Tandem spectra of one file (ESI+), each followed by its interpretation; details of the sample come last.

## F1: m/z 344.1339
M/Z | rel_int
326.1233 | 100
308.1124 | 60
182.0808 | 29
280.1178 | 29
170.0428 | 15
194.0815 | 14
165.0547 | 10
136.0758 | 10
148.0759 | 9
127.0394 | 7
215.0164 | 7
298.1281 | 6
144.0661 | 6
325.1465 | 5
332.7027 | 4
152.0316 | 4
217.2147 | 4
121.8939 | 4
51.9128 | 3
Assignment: Likely N-Fructosyl tyrosine, O=C(O)C(Cc1ccc(O)cc1)NCC1(O)OC(CO)C(O)C1O or a close isomer (C15H21NO8, [M+H]+). It comes off at 4.9 min.
Structure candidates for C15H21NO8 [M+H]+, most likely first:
- N-(1-deoxy-fructopyranos-1-yl)-tyrosine betaine, O=C(O)C(Cc1ccc(O)cc1)NCC1(O)OCC(O)C(O)C1O: 0.15
- N-Fructosyl tyrosine, O=C(O)C(Cc1ccc(O)cc1)NCC1(O)OC(CO)C(O)C1O: 0.11
- O=C(O)C(Cc1ccc(O)cc1)NCC(=O)C(O)C(O)C(O)CO: 0.03
- none of these: 0.71
Assigned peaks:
- m/z 127.0394 C6H7O3+
- m/z 136.0758 C8H10NO+
- m/z 144.0661 C6H10NO3+
- m/z 148.0759 C9H10NO+
- m/z 165.0547 C9H9O3+
- m/z 182.0808 C9H12NO3+
- m/z 194.0815 C10H12NO3+
- m/z 280.1178 C14H18NO5+ (loss of CH2O2 + H2O)
- m/z 298.1281 C14H20NO6+ (loss of CH2O2)
- m/z 308.1124 C15H18NO6+ (loss of 2 H2O)
- m/z 326.1233 C15H20NO7+ (loss of H2O)

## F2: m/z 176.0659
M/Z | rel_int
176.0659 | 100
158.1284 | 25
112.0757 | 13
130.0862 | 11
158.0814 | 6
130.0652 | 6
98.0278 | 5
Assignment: Not annotated. It comes off at 4.9 min.

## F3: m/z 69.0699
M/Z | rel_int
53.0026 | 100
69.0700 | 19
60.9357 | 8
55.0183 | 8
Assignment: Tentative composition C5H9+. It comes off at 4.9 min.

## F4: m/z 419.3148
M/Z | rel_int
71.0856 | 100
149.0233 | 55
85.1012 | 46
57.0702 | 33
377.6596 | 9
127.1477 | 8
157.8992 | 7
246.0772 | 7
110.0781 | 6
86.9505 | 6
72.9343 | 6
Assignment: Ion C26H43O4+, likely [M+H]+ of C26H42O4; structure open. It comes off at 5.0 min.
Structure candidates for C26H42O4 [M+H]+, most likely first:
- Diisononyl phthalate, CC(C)CCCCCCOC(=O)c1ccccc1C(=O)OCCCCCCC(C)C: 0.30
- Bis(3,5,5-trimethylhexyl) phthalate, CC(CCOC(=O)c1ccccc1C(=O)OCCC(C)CC(C)(C)C)CC(C)(C)C: 0.05
- bis(2,4-dimethylheptyl) benzene-1,2-dicarboxylate, CCCC(C)CC(C)COC(=O)c1ccccc1C(=O)OCC(C)CC(C)CCC: 0.03
- none of these: 0.62
Assigned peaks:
- m/z 57.0702 C4H9+
- m/z 71.0856 C5H11+
- m/z 85.1012 C6H13+
- m/z 127.1477 C9H19+
- m/z 149.0233 C8H5O3+

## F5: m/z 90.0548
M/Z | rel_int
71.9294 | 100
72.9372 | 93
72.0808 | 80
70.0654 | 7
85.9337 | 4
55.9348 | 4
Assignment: Tentative composition C3H8NO2+. Much of the strong signal is not assigned to this ion. It comes off at 5.0 min.

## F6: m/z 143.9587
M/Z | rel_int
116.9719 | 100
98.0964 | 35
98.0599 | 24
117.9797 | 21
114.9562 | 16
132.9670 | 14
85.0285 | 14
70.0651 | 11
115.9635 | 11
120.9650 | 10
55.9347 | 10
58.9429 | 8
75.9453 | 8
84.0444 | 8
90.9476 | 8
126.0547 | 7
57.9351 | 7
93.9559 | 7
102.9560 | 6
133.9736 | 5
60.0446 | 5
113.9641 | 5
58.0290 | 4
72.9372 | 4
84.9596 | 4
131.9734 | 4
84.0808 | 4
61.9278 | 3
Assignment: Reads as inorganic or metal-containing ion. It comes off at 5.0 min.

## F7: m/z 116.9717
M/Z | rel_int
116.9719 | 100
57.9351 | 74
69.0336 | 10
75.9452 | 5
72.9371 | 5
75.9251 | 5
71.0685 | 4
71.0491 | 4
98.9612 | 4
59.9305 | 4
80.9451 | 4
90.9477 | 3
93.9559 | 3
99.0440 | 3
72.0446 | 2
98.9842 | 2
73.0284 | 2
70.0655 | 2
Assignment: Reads as inorganic or metal-containing ion. It comes off at 5.0 min.

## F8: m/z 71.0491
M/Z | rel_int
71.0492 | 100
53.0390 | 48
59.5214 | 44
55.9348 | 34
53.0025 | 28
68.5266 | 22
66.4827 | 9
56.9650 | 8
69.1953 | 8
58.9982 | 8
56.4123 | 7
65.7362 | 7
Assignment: The ion is C4H7O+. A better scan would help confirm this. It comes off at 5.0 min.

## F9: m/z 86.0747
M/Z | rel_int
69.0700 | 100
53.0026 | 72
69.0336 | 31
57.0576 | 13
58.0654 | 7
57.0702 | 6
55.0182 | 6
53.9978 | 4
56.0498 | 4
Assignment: By mass alone: 69.0700 C5H9+, 57.0702 C4H9+. It comes off at 5.0 min.

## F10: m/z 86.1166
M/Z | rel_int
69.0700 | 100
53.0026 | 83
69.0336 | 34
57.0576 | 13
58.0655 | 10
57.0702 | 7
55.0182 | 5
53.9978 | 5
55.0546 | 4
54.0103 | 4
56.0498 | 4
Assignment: Unassigned. It comes off at 5.0 min.

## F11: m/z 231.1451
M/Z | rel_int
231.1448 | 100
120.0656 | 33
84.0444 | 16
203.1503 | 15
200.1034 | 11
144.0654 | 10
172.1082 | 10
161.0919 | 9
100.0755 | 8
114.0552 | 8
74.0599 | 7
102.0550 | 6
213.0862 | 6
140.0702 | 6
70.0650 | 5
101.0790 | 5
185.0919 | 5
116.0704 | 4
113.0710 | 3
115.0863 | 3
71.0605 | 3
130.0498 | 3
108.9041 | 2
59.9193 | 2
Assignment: Ion C9H19N4O3+, likely [M+H]+ of C9H18N4O3; structure open. It comes off at 5.0 min.
Structure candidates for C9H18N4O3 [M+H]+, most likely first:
- CN=C(NC)NCCCC(NC=O)C(=O)O (in silico): 0.14
- none of these: 0.86
Assigned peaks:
- m/z 70.0650 C4H8N+
- m/z 71.0605 C3H7N2+
- m/z 74.0599 C3H8NO+
- m/z 84.0444 C4H6NO+
- m/z 100.0755 C5H10NO+
- m/z 102.0550 C4H8NO2+
- m/z 113.0710 C5H9N2O+
- m/z 114.0552 C5H8NO2+
- m/z 115.0863 C5H11N2O+
- m/z 116.0704 C5H10NO2+
- m/z 120.0656 C4H10NO3+
- m/z 130.0498 C5H8NO3+
- m/z 140.0702 C7H10NO2+ (loss of C2H9N3O)
- m/z 144.0654 C6H10NO3+ (loss of C3H9N3)
- m/z 161.0919 C6H13N2O3+ (loss of C3H6N2)
- m/z 172.1082 C7H14N3O2+ (loss of C2H5NO)
- m/z 185.0919 C8H13N2O3+ (loss of CH6N2)
- m/z 200.1034 C8H14N3O3+ (loss of CH5N)
- m/z 203.1503 C8H19N4O2+ (loss of CO)
- m/z 231.1448 C9H19N4O3+ (precursor)

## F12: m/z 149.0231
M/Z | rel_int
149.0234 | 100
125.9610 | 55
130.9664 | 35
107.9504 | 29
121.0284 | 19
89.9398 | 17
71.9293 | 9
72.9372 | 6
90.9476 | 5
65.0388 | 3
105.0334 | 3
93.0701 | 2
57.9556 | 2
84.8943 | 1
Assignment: Reads as inorganic or metal-containing ion. It comes off at 5.0 min.

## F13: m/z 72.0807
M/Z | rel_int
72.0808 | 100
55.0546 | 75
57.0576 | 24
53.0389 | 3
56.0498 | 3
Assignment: The ion is C4H10N+. It comes off at 5.1 min.
Assigned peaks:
- m/z 55.0546 C4H7+ (loss of NH3)
- m/z 56.0498 C3H6N+ (loss of CH4)
- m/z 72.0808 C4H10N+ (precursor)

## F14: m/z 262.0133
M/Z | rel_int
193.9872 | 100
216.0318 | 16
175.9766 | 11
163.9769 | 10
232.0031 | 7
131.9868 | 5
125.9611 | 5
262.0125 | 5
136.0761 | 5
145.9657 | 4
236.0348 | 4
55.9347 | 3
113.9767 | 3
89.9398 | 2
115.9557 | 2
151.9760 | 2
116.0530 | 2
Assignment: Probably not a sample metabolite as such: iron adduct ion, FeC8H14O6+. It comes off at 5.1 min.

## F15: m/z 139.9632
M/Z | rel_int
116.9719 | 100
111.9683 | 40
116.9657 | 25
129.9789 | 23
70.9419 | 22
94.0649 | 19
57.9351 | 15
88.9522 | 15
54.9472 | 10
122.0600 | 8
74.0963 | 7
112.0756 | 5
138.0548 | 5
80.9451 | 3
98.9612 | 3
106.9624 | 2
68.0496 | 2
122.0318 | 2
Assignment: Reads as inorganic or metal-containing ion. It comes off at 5.1 min.

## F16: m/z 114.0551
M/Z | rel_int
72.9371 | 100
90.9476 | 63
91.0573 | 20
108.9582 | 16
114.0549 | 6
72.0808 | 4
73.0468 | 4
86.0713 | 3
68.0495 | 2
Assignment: Tentative composition C5H8NO2+. Possibly formed in the source. Much of the strong signal is not assigned to this ion. It comes off at 5.1 min.

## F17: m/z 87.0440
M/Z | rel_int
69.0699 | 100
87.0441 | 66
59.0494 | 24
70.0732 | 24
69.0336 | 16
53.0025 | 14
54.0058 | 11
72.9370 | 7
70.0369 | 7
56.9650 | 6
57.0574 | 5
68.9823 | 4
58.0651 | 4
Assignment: Ion C4H7O2+, likely [M+H]+ of C4H6O2; structure open. It comes off at 5.1 min.

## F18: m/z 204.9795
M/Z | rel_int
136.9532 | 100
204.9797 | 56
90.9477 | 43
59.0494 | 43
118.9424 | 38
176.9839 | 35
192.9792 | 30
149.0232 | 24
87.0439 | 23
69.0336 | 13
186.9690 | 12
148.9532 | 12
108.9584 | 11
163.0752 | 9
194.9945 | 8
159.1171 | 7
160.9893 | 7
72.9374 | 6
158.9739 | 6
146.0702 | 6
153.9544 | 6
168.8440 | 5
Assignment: Reads as inorganic or metal-containing ion. It comes off at 5.1 min.

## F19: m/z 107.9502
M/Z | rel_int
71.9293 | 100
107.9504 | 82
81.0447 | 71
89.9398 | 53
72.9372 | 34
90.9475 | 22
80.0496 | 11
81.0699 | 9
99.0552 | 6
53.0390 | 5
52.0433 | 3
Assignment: Reads as inorganic or metal-containing ion. It comes off at 5.1 min.

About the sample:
Sample origin: Homo sapiens
Sample: method: LC-MS/MS positive, data-dependent MS2 setting IE1; material: cord serum
Title: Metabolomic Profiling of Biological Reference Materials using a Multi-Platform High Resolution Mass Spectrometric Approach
Keywords: Metabolomics, Biofluid
